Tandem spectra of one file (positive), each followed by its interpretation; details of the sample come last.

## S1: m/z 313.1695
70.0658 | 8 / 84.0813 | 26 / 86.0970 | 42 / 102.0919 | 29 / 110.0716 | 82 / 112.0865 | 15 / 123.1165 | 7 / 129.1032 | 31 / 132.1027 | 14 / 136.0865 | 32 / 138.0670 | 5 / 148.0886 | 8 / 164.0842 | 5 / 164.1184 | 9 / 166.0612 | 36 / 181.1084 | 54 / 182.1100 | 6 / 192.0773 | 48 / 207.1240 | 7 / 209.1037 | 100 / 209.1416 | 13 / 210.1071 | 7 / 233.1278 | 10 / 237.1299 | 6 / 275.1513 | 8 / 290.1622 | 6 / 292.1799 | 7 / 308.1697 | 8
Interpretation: Small ions: 164.1184 C9H14N3+, 136.0865 C7H10N3+, 123.1165 C9H15+, 112.0865 C5H10N3+, 110.0716 C5H8N3+, 102.0919 C5H12NO+, 86.0970 C5H12N+, 84.0813 C5H10N+. Possible markers: 110.0716 (histidine immonium), 86.0970 (leucine or isoleucine immonium), 84.0813 (lysine or pipecolate immonium). Candidate ion formulas, none certain: C14H25N4O2S+ (score 0.35, explains 79%). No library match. It comes off at 3.1 min.

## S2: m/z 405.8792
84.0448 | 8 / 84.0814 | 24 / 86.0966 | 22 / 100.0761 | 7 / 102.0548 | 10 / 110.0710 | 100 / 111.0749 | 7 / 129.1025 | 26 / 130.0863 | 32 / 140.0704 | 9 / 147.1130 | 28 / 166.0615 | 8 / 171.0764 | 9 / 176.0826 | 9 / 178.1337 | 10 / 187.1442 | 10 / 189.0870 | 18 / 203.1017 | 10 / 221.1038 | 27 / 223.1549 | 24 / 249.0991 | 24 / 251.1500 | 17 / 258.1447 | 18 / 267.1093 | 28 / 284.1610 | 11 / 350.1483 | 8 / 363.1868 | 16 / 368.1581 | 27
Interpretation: Small ions: 171.0764 C7H11N2O3+, 147.1130 C6H15N2O2+, 140.0704 C7H10NO2+, 130.0863 C6H12NO2+, 129.1025 C6H13N2O+, 110.0710 C5H8N3+, 102.0548 C4H8NO2+, 100.0761 C5H10NO+, 86.0966 C5H12N+, 84.0814 C5H10N+, 84.0448 C4H6NO+. Possible markers: 110.0710 (histidine immonium), 86.0966 (leucine or isoleucine immonium), 84.0814 (lysine or pipecolate immonium). No confident formula. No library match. It comes off at 3.1 min.

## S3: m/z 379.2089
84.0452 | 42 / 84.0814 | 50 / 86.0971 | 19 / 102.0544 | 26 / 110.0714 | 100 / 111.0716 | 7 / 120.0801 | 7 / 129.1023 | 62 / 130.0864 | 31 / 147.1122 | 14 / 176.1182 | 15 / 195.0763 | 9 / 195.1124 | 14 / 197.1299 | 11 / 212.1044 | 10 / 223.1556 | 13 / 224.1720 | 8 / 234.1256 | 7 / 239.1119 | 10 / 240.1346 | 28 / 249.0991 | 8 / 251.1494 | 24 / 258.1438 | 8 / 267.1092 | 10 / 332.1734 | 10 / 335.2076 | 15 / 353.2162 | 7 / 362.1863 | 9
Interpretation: Small ions: 130.0864 C6H12NO2+, 129.1023 C6H13N2O+, 110.0714 C5H8N3+, 86.0971 C5H12N+, 84.0814 C5H10N+. Possible markers: 110.0714 (histidine immonium), 86.0971 (leucine or isoleucine immonium), 84.0814 (lysine or pipecolate immonium). Candidate ion formulas, none certain: C17H27N6O4+ (score 0.38, explains 69%). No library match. It comes off at 3.1 min.

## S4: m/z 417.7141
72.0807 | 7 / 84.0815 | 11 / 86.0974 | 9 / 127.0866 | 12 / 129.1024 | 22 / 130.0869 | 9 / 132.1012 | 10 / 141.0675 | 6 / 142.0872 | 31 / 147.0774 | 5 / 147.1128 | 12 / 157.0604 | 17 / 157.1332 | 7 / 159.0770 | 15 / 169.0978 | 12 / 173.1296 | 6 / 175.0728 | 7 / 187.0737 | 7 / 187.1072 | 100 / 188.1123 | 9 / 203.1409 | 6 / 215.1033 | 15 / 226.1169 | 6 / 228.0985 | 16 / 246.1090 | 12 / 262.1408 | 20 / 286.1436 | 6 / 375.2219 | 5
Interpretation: Small ions: 169.0978 C8H13N2O2+, 159.0770 C6H11N2O3+, 157.0604 C6H9N2O3+, 147.1128 C6H15N2O2+, 130.0869 C6H12NO2+, 129.1024 C6H13N2O+, 127.0866 C6H11N2O+, 72.0807 C4H10N+. No confident formula. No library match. It comes off at 3.1 min.

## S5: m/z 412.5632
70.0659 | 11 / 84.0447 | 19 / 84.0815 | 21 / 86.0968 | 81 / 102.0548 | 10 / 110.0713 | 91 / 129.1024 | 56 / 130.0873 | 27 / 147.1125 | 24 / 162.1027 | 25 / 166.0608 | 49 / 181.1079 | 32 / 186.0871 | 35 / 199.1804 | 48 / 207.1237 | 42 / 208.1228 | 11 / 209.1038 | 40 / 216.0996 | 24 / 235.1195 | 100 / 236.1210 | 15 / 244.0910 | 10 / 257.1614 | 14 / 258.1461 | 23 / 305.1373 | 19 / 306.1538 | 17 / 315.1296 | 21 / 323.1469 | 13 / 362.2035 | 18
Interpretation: Small ions: 166.0608 C7H8N3O2+, 162.1027 C9H12N3+, 147.1125 C6H15N2O2+, 129.1024 C6H13N2O+, 110.0713 C5H8N3+, 102.0548 C4H8NO2+, 86.0968 C5H12N+, 84.0447 C4H6NO+. Possible markers: 110.0713 (histidine immonium), 86.0968 (leucine or isoleucine immonium), 84.0447 (glutamate or glutamine fragment). No confident formula. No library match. It comes off at 3.1 min.

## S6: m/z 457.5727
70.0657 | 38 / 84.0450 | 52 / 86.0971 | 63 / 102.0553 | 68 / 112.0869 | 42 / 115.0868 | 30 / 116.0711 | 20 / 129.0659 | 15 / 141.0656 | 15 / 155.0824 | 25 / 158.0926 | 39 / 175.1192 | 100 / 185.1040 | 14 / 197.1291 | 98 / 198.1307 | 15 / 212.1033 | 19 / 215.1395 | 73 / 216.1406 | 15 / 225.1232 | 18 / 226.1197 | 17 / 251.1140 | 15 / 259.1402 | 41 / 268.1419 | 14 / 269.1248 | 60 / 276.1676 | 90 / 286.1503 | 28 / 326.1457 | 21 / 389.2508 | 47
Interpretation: Small ions: 158.0926 C6H12N3O2+, 141.0656 C6H9N2O2+, 129.0659 C5H9N2O2+, 116.0711 C5H10NO2+, 115.0868 C5H11N2O+, 112.0869 C5H10N3+, 102.0553 C4H8NO2+, 84.0450 C4H6NO+, 70.0657 C4H8N+. Possible markers: 84.0450 (glutamate or glutamine fragment), 70.0657 (proline immonium). No confident formula. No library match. It comes off at 3.2 min.

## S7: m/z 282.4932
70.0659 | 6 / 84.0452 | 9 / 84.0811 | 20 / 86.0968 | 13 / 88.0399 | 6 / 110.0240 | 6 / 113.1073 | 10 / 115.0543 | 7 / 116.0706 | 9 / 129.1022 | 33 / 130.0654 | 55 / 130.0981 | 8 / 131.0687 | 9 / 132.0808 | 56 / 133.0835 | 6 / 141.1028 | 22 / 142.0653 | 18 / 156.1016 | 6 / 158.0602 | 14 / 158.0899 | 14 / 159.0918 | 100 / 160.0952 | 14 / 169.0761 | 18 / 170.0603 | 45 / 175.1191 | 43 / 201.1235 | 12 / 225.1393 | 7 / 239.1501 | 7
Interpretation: No confident formula. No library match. It comes off at 3.2 min.

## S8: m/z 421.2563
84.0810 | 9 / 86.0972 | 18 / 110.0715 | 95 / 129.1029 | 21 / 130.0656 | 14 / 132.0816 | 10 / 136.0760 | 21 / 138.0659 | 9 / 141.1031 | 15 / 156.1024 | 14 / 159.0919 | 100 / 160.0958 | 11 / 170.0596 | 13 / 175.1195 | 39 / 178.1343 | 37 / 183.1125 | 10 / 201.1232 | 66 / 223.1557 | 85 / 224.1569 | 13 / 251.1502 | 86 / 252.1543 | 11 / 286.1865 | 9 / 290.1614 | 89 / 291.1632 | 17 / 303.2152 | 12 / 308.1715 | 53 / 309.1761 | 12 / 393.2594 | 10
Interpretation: Small ions: 159.0919 C10H11N2+, 156.1024 C8H14NO2+, 138.0659 C6H8N3O+, 136.0760 C8H10NO+, 130.0656 C9H8N+, 129.1029 C6H13N2O+, 110.0715 C5H8N3+, 84.0810 C5H10N+. Possible markers: 159.0919 (tryptophan immonium), 136.0760 (tyrosine immonium), 110.0715 (histidine immonium). Candidate ion formulas, none certain: C20H33N6O4+ (score 0.14, explains 87%). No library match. It comes off at 3.2 min.

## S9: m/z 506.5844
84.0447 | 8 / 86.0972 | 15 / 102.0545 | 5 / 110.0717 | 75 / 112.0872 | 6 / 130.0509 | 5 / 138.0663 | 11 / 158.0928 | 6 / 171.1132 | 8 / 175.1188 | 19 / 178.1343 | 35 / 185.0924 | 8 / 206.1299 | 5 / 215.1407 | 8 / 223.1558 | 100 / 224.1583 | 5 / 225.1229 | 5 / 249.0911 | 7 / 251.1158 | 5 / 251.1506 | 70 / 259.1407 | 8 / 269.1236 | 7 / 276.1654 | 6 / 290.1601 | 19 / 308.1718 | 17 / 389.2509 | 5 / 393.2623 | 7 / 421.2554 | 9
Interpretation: Small ions: 171.1132 C8H15N2O2+, 158.0928 C6H12N3O2+, 138.0663 C6H8N3O+, 112.0872 C5H10N3+, 110.0717 C5H8N3+, 84.0447 C4H6NO+. Possible markers: 110.0717 (histidine immonium). No confident formula. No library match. It comes off at 3.2 min.

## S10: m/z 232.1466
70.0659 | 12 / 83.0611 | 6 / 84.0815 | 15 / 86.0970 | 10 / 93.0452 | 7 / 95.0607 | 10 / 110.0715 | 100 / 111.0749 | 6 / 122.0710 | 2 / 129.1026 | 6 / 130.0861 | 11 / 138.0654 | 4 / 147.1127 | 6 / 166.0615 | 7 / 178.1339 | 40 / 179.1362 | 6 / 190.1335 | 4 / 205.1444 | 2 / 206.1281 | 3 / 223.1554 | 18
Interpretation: Small ions: 129.1026 C6H13N2O+, 110.0715 C5H8N3+, 95.0607 C5H7N2+, 93.0452 C5H5N2+, 86.0970 C5H12N+. Possible markers: 110.0715 (histidine immonium). No confident formula. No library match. It comes off at 3.2 min.

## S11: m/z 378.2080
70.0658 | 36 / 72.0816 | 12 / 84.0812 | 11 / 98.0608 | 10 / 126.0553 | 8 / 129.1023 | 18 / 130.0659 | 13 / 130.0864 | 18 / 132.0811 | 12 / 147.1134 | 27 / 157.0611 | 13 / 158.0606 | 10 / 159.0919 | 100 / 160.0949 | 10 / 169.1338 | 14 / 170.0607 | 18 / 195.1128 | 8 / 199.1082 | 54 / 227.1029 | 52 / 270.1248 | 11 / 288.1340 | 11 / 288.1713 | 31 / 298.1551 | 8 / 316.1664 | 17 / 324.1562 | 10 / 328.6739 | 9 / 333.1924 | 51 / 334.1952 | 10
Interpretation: Small ions: 169.1338 C9H17N2O+, 159.0919 C10H11N2+, 157.0611 C6H9N2O3+, 147.1134 C6H15N2O2+, 132.0811 C9H10N+, 130.0864 C6H12NO2+, 129.1023 C6H13N2O+, 126.0553 C6H8NO2+, 84.0812 C5H10N+. Possible markers: 159.0919 (tryptophan immonium). No confident formula. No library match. It comes off at 3.2 min.

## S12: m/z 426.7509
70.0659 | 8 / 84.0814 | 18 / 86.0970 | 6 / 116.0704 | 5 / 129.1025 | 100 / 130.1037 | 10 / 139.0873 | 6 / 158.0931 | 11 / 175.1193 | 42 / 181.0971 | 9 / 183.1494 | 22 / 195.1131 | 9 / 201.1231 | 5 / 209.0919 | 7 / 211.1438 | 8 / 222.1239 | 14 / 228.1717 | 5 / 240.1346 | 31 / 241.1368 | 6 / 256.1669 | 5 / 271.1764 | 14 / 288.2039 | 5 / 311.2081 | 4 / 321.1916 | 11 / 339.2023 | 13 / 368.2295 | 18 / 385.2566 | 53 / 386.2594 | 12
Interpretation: Small ions: 129.1025 C6H13N2O+, 116.0704 C5H10NO2+, 86.0970 C5H12N+, 84.0814 C5H10N+. Possible markers: 84.0814 (lysine or pipecolate immonium). No confident formula. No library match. It comes off at 3.3 min.

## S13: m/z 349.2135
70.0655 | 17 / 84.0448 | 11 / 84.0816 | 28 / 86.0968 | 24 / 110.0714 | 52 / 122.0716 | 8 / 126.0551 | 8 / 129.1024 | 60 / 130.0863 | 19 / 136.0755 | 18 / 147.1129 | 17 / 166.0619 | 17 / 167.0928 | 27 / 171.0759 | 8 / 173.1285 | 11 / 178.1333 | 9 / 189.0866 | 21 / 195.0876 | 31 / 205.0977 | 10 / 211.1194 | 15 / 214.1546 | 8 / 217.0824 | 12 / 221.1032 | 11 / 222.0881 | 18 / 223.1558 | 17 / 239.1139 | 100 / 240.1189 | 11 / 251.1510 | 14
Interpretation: Small ions: 173.1285 C8H17N2O2+, 147.1129 C6H15N2O2+, 136.0755 C8H10NO+, 130.0863 C6H12NO2+, 129.1024 C6H13N2O+, 126.0551 C6H8NO2+, 122.0716 C6H8N3+, 110.0714 C5H8N3+, 86.0968 C5H12N+, 84.0448 C4H6NO+, 70.0655 C4H8N+. Possible markers: 136.0755 (tyrosine immonium), 110.0714 (histidine immonium), 86.0968 (leucine or isoleucine immonium). No confident formula. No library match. It comes off at 3.3 min.

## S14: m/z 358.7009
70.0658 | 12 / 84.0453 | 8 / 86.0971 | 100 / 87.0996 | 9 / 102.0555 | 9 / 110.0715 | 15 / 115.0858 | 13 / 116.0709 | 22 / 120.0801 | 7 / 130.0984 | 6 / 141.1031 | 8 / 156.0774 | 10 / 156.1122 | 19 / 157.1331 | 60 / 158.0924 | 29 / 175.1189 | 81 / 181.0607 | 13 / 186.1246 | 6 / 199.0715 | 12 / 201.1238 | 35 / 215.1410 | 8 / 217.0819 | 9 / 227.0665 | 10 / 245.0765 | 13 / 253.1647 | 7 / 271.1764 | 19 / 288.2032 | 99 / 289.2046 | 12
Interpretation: Small ions: 158.0924 C6H12N3O2+, 116.0709 C5H10NO2+, 110.0715 C5H8N3+, 102.0555 C4H8NO2+, 86.0971 C5H12N+, 70.0658 C4H8N+. Possible markers: 110.0715 (histidine immonium), 86.0971 (leucine or isoleucine immonium). No confident formula. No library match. It comes off at 3.3 min.

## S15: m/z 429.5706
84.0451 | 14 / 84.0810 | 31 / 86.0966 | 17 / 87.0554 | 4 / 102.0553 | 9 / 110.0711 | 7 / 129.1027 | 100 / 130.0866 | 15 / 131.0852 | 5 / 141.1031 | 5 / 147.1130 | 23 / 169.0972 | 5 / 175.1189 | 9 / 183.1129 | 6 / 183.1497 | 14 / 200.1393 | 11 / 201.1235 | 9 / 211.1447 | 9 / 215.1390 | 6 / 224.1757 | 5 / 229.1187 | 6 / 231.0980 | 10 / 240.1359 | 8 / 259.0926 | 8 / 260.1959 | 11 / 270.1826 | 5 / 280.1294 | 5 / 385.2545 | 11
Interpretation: Small ions: 169.0972 C8H13N2O2+, 147.1130 C6H15N2O2+, 130.0866 C6H12NO2+, 129.1027 C6H13N2O+, 110.0711 C5H8N3+, 102.0553 C4H8NO2+, 86.0966 C5H12N+, 84.0810 C5H10N+. Possible markers: 86.0966 (leucine or isoleucine immonium), 84.0810 (lysine or pipecolate immonium). No confident formula. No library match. It comes off at 3.3 min.

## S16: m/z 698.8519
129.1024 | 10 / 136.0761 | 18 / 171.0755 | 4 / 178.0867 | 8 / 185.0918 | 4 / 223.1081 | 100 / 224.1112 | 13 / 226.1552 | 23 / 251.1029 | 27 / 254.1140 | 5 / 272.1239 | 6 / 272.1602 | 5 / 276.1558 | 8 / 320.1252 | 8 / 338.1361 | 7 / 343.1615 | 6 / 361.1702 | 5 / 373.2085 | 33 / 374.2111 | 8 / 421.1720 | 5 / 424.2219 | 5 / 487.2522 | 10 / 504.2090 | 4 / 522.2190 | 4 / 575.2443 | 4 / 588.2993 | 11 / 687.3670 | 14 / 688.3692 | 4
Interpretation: Small ions: 136.0761 C8H10NO+, 129.1024 C6H13N2O+. Possible markers: 136.0761 (tyrosine immonium). No confident formula. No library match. It comes off at 3.3 min.

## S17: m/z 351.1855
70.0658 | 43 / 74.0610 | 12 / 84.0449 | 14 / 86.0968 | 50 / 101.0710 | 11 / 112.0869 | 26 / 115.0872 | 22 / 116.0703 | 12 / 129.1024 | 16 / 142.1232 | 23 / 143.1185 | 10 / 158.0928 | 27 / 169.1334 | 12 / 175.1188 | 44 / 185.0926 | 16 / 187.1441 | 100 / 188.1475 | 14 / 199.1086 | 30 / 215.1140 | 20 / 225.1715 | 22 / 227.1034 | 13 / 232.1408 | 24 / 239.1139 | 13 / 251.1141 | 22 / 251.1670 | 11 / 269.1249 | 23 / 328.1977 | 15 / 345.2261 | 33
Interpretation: Small ions: 169.1334 C9H17N2O+, 158.0928 C6H12N3O2+, 143.1185 C7H15N2O+, 142.1232 C8H16NO+, 129.1024 C6H13N2O+, 116.0703 C5H10NO2+, 115.0872 C5H11N2O+, 112.0869 C5H10N3+, 101.0710 C4H9N2O+, 86.0968 C5H12N+, 84.0449 C4H6NO+, 70.0658 C4H8N+. Possible markers: 86.0968 (leucine or isoleucine immonium), 70.0658 (proline immonium). No confident formula. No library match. It comes off at 3.3 min.

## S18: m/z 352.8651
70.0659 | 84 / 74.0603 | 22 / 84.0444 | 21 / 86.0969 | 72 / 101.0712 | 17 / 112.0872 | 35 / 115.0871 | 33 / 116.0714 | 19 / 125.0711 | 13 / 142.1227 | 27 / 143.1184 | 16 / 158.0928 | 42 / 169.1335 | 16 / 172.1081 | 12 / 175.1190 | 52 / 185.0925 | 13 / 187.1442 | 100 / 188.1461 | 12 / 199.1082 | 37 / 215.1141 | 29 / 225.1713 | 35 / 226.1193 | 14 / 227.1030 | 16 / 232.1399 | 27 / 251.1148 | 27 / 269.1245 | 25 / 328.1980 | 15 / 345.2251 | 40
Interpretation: Small ions: 143.1184 C7H15N2O+, 142.1227 C8H16NO+, 125.0711 C6H9N2O+, 115.0871 C5H11N2O+, 112.0872 C5H10N3+, 101.0712 C4H9N2O+, 86.0969 C5H12N+, 84.0444 C4H6NO+, 74.0603 C3H8NO+. Possible markers: 86.0969 (leucine or isoleucine immonium), 84.0444 (glutamate or glutamine fragment). No confident formula. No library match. It comes off at 3.4 min.

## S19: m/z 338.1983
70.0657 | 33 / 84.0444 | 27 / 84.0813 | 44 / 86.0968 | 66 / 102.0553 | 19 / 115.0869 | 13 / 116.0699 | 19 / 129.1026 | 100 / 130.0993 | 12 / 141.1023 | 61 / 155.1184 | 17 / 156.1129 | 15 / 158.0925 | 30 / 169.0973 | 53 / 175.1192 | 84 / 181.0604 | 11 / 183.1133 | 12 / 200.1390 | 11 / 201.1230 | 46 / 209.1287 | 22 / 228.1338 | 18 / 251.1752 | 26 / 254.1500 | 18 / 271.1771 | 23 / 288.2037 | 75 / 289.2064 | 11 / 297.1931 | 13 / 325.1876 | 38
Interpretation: Small ions: 156.1129 C7H14N3O+, 155.1184 C8H15N2O+, 141.1023 C7H13N2O+, 129.1026 C6H13N2O+, 115.0869 C5H11N2O+, 102.0553 C4H8NO2+, 86.0968 C5H12N+, 84.0813 C5H10N+, 84.0444 C4H6NO+, 70.0657 C4H8N+. Possible markers: 86.0968 (leucine or isoleucine immonium), 84.0813 (lysine or pipecolate immonium), 84.0444 (glutamate or glutamine fragment). No confident formula. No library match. It comes off at 3.4 min.

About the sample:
Sample origin: Homo sapiens
Acquired on: maXis
This injection: clinical group: HIV+, Lifetime MDD; mdd onset: After HIV; material: blood plasma
Title: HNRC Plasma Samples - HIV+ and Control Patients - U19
